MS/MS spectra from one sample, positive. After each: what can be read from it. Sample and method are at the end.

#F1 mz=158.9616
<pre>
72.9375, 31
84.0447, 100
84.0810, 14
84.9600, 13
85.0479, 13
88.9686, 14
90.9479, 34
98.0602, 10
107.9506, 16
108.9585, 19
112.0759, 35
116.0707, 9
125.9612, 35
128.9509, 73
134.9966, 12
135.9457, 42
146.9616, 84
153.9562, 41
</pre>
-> Reads as inorganic or metal-containing ion. Eluted at 46 s.

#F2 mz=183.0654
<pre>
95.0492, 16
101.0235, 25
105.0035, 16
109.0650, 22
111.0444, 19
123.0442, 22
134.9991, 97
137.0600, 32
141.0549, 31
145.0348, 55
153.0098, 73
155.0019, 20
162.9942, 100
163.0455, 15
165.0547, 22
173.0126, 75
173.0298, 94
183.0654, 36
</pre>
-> Tentative composition C9H11O4+. Much of the strong signal is not assigned to this ion. Eluted at 47 s.

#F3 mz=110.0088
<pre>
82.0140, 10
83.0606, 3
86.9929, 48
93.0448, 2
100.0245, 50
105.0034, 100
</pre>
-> Likely magnesium adduct ion: MgC3H4NO2+. Eluted at 56 s.

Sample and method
Sample origin: Solanum lycopersicum
Acquired on: Q Exactive
Preparation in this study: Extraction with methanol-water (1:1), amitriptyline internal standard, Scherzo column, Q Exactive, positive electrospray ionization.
Extract: methanol-water (1:1)
Method: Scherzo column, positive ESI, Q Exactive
Material: Skin
Data set: Tomato Endophyte Positive Mode
